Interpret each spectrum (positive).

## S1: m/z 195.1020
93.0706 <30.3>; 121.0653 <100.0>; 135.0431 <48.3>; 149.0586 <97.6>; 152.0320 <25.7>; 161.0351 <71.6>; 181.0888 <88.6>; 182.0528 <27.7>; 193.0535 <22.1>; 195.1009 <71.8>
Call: C11H15O3+; most likely C11H14O3 as [M+H]+. No structure assigned. Eluted at 347 s.

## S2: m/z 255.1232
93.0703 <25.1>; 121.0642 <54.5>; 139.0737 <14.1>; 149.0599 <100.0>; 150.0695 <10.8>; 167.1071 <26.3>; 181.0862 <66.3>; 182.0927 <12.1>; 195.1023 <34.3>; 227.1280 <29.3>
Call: Ion formula probably C13H19O5+. Eluted at 348 s.
Candidates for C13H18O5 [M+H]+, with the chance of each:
  6% CCOC(=O)C(=O)C1CC(C)(C)C=C(OC)C1=O
  4% Methyl 3-(2,4,5-trimethoxyphenyl)propanoate, COC(=O)CCc1cc(OC)c(OC)cc1OC
  90% not listed
Fragment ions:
  93.0703: C7H9+
  121.0642: C8H9O+
  149.0599: C9H9O2+
  167.1071: C10H15O2+ (loss of C3H4O3)
  181.0862: C10H13O3+ (loss of C3H6O2)
  195.1023: C11H15O3+ (loss of C2H4O2)
  227.1280: C12H19O4+ (loss of CO)

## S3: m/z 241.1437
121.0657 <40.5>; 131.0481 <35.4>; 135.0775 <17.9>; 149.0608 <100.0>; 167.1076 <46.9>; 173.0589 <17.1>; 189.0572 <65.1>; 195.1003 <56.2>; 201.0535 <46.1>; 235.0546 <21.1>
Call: Ion formula probably C13H21O4+. A better scan would help confirm this. Much of the strong signal is not assigned to this ion. Eluted at 348 s.

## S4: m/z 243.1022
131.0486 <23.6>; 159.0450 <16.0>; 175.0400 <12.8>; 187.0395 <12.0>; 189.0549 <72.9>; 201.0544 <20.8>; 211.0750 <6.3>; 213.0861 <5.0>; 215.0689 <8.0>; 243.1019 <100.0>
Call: Composition C15H15O3+; not identified further. A better scan would help confirm this. Eluted at 350 s.
Candidates, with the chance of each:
  29% Auraptenol, C=C(C)C(O)Cc1c(OC)ccc2ccc(=O)oc12 as [M+H-H2O]+
  6% Meranzin, COc1ccc2ccc(=O)oc2c1CC(O)C(C)(C)O as [M+H-2H2O]+
  3% Micromarin F, COc1ccc2ccc(=O)oc2c1CC=C(C)CO as [M+H-H2O]+
  62% not listed
Fragment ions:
  131.0486: C9H7O+
  159.0450: C10H7O2+ (loss of C5H8O)
  175.0400: C10H7O3+ (loss of C5H8)
  187.0395: C11H7O3+ (loss of C4H8)
  189.0549: C11H9O3+ (loss of C4H6)
  201.0544: C12H9O3+ (loss of C3H6)
  211.0750: C14H11O2+ (loss of CH4O)
  243.1019: precursor

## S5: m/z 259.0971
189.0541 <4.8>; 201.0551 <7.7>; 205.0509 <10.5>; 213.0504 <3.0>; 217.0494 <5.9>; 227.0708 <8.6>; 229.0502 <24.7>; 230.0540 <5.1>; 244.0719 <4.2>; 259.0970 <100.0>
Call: Losses from the precursor: CH4O to 227.0708, C3H6 to 217.0494. No formula scored well. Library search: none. Eluted at 351 s.

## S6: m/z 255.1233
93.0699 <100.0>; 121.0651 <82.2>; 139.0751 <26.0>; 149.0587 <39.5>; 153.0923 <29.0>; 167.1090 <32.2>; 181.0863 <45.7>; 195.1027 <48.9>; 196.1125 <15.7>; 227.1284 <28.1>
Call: Ion formula probably C13H19O5+. Eluted at 351 s.
Fragment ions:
  93.0699: C7H9+
  121.0651: C8H9O+
  139.0751: C8H11O2+
  181.0863: C10H13O3+ (loss of C3H6O2)
  227.1284: C12H19O4+ (loss of CO)

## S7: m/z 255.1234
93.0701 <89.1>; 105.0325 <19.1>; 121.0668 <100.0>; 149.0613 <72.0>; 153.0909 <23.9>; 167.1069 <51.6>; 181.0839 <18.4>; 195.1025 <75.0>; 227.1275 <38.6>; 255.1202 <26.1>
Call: Composition C13H19O5+; not identified further. A better scan would help confirm this. Eluted at 352 s.
Fragment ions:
  93.0701: C7H9+
  153.0909: C9H13O2+
  167.1069: C10H15O2+ (loss of C3H4O3)
  195.1025: C11H15O3+ (loss of C2H4O2)
  227.1275: C12H19O4+ (loss of CO)
  255.1202: precursor

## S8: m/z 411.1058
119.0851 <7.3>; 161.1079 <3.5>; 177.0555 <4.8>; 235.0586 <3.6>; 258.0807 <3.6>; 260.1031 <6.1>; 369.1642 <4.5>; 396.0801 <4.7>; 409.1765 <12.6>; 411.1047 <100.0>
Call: Ion formula probably C20H20NaO8+. Eluted at 352 s.

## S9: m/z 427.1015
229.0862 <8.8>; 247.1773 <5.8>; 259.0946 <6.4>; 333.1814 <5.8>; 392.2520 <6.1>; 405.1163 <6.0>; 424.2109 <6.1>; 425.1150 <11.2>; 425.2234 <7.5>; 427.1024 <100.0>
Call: Ion formula probably C20H20NaO9+. A better scan would help confirm this. Eluted at 353 s.

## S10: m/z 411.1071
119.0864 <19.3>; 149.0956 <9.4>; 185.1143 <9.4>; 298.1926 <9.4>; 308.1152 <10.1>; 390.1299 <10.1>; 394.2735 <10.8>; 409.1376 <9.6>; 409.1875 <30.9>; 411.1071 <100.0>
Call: Ion formula probably C20H20NaO8+. A better scan would help confirm this. Eluted at 354 s.

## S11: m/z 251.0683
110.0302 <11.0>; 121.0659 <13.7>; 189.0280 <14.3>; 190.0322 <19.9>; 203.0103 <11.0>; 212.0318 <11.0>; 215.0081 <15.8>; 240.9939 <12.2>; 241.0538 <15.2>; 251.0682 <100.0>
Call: Composition C14H12NaO3+; not identified further. This ion alone may not settle the call. Eluted at 358 s.

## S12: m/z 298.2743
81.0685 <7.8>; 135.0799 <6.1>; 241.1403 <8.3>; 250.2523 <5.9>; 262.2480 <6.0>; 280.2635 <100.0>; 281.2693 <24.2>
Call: Composition C18H36NO2+; not identified further. A better scan would help confirm this. Eluted at 365 s.
Fragment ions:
  135.0799: C9H11O+
  250.2523: C17H32N+ (loss of CH4O2)
  280.2635: C18H34NO+ (loss of H2O)

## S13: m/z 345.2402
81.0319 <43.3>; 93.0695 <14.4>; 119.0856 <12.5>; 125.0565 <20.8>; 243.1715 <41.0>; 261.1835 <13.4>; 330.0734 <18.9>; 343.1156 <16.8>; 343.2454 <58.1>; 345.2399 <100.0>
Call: C20H34NaO3+; most likely C20H34O3 as [M+Na]+. No structure assigned. Eluted at 365 s.

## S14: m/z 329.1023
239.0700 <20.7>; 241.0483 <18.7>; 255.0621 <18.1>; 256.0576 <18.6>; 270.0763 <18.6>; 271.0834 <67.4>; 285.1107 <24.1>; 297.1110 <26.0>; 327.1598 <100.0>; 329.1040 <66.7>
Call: Composition C18H17O6+; not identified further. A better scan would help confirm this. Much of the strong signal is not assigned to this ion. Eluted at 366 s.

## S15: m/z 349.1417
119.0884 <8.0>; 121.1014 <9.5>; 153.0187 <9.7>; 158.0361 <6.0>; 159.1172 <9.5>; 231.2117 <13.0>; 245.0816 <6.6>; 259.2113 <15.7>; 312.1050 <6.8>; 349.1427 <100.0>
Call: Ion formula probably C20H22NaO4+. This ion alone may not settle the call. Eluted at 366 s.

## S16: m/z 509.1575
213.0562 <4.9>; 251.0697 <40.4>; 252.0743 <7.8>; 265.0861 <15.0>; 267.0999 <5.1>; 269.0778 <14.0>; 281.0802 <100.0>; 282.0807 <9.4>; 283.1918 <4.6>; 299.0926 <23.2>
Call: Reads as metal adduct ion. Eluted at 366 s.

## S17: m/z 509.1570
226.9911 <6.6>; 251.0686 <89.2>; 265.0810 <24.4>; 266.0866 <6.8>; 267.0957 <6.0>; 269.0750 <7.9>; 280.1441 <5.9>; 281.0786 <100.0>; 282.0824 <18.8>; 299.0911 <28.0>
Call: Reads as metal adduct ion. Eluted at 368 s.

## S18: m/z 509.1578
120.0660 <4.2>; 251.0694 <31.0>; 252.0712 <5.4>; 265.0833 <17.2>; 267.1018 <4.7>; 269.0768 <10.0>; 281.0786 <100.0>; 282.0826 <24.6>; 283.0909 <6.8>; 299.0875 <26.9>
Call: Reads as metal adduct ion. Eluted at 369 s.

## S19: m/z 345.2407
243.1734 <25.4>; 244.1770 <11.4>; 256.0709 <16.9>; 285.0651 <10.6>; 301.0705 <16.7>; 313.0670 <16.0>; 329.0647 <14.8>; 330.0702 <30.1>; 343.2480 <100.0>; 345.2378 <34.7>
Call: Ion formula probably C20H34NaO3+. A better scan would help confirm this. Eluted at 369 s.

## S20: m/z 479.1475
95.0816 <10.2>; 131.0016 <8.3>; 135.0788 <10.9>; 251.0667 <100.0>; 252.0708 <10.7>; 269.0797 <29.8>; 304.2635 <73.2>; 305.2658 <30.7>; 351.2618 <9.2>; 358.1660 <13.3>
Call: Composition C28H24NaO6+; not identified further. A better scan would help confirm this. Eluted at 369 s.

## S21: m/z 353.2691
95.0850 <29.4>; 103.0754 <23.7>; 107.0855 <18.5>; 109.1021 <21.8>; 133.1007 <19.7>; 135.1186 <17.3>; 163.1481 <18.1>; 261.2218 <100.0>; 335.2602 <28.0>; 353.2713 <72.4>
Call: Tentative formulas, best first: C21H37O4+ 0.94. The first would be C21H36O4 as [M+H]+. If C21H37O4+: assigned ions: 261.2218 C18H29O+, 163.1481 C12H19+, 133.1007 C10H13+, 109.1021 C8H13+, 107.0855 C8H11+, 103.0754 C5H11O2+, 95.0850 C7H11+. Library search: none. Eluted at 372 s.

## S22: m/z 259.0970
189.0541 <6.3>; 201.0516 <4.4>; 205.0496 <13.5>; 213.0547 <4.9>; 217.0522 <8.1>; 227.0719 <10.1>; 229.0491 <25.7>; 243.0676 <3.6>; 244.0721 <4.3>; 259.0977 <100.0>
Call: C15H15O4+; most likely C15H14O4 as [M+H]+. No structure assigned. Eluted at 372 s.
Candidates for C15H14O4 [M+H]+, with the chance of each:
  24% Xanthoxyletin, COc1c2c(cc3oc(=O)ccc13)OC(C)(C)C=C2
  7% 5-Methoxyseselin, COc1cc2c(c3oc(=O)ccc13)C=CC(C)(C)O2
  69% not listed
Fragment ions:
  189.0541: C11H9O3+ (loss of C4H6O)
  205.0496: C11H9O4+ (loss of C4H6)
  213.0547: C13H9O3+ (loss of C2H6O)
  229.0491: C13H9O4+ (loss of C2H6)
  244.0721: C14H12O4+•
  259.0977: precursor

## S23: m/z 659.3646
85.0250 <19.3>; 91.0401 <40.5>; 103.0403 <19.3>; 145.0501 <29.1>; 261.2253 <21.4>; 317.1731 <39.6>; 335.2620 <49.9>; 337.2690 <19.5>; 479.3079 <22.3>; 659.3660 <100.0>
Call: Composition C33H55O13+; not identified further. A better scan would help confirm this. Eluted at 372 s.

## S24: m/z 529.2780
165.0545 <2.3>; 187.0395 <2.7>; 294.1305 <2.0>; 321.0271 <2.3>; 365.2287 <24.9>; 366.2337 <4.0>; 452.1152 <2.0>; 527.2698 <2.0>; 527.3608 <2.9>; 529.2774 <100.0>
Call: Ion formula probably C28H42NaO8+. Eluted at 374 s.
Fragment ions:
  165.0545: C9H9O3+
  187.0395: C11H7O3+
  365.2287: C19H34NaO5+
  529.2774: precursor

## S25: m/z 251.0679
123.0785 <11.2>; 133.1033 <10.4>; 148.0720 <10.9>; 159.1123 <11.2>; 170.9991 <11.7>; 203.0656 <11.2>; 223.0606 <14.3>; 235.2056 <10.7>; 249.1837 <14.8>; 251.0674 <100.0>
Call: Composition C14H12NaO3+; not identified further. This ion alone may not settle the call. Eluted at 376 s.

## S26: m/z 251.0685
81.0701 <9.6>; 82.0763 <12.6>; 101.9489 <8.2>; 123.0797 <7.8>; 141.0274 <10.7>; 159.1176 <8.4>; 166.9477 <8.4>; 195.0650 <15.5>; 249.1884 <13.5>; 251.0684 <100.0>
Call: Ion formula probably C14H12NaO3+. Eluted at 377 s.

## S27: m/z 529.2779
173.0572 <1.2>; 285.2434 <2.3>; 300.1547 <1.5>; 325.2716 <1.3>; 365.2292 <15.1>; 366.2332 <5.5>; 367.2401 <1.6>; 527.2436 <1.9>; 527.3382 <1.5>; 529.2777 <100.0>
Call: Ion formula probably C28H42NaO8+. Eluted at 377 s.
Fragment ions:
  173.0572: C9H10NaO2+
  285.2434: C17H33O3+
  365.2292: C19H34NaO5+
  529.2777: precursor

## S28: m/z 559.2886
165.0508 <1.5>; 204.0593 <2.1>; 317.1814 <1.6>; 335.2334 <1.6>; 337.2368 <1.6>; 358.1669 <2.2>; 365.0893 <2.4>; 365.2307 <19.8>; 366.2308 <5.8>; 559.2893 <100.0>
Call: Ion formula probably C29H44NaO9+. A better scan would help confirm this. Eluted at 378 s.
Candidates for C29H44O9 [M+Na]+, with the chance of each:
  10% CCC(C)C(=O)OC1CCC2(CO2)C2(COC(C)=O)C(OC(C)=O)CC(C)C(C)(C3CC4CCOC4O3)C12
  7% Ajubractin C, CCC(C)C(=O)OC1CCC2C(C)(C3CC4CCOC4O3)C(C)CC(OC(C)=O)C2(COC(C)=O)C12CO2
  83% not listed
Fragment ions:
  335.2334: C22H32NaO+
  365.2307: C19H34NaO5+
  559.2893: precursor

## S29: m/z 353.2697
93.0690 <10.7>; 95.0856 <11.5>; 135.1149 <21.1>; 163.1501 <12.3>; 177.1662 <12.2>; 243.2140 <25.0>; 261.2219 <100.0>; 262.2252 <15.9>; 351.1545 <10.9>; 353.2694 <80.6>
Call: Composition C21H37O4+; not identified further. Eluted at 378 s.
Fragment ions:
  93.0690: C7H9+
  95.0856: C7H11+
  261.2219: C18H29O+ (loss of C3H8O3)
  353.2694: precursor

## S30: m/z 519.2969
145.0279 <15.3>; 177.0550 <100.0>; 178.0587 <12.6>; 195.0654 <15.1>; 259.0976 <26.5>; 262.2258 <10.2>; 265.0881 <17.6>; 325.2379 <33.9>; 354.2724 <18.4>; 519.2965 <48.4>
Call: Ion formula probably C29H43O8+. A better scan would help confirm this. Eluted at 379 s.
Fragment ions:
  145.0279: C9H5O2+
  177.0550: C10H9O3+
  195.0654: C10H11O4+
  259.0976: C15H15O4+
  325.2379: C19H33O4+
  519.2965: precursor

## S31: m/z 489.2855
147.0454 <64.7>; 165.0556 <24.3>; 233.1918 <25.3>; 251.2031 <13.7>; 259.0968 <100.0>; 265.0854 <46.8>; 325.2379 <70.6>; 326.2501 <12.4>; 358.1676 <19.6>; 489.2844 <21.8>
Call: Ion formula probably C28H41O7+. A better scan would help confirm this. Eluted at 379 s.
Fragment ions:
  165.0556: C9H9O3+
  259.0968: C15H15O4+
  265.0854: C17H13O3+
  325.2379: C19H33O4+
  489.2844: precursor

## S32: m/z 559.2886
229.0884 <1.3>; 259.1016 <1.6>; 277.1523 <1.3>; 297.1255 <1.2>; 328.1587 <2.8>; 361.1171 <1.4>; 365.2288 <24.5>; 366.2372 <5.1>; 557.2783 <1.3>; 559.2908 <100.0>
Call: Ion formula probably C29H44NaO9+. A better scan would help confirm this. Eluted at 380 s.
Candidates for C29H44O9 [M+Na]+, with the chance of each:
  10% CCC(C)C(=O)OC1CCC2(CO2)C2(COC(C)=O)C(OC(C)=O)CC(C)C(C)(C3CC4CCOC4O3)C12
  7% Ajubractin C, CCC(C)C(=O)OC1CCC2C(C)(C3CC4CCOC4O3)C(C)CC(OC(C)=O)C2(COC(C)=O)C12CO2
  83% not listed
Fragment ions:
  259.1016: C8H19O9+
  365.2288: C19H34NaO5+
  559.2908: precursor

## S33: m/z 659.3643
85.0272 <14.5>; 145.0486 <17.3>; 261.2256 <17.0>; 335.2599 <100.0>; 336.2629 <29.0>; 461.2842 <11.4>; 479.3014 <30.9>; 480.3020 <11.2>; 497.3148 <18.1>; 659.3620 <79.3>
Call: Composition C33H55O13+; not identified further. A better scan would help confirm this. Eluted at 380 s.
Fragment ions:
  335.2599: C21H35O3+
  479.3014: C27H43O7+
  659.3620: precursor

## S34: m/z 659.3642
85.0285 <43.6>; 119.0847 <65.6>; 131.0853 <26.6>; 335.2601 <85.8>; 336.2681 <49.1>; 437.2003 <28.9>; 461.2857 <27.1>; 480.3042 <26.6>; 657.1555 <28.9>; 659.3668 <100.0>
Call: Composition C33H55O13+; not identified further. A better scan would help confirm this. Eluted at 381 s.

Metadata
Source: Citrus sinensis
Instrument: maXis 4G
Study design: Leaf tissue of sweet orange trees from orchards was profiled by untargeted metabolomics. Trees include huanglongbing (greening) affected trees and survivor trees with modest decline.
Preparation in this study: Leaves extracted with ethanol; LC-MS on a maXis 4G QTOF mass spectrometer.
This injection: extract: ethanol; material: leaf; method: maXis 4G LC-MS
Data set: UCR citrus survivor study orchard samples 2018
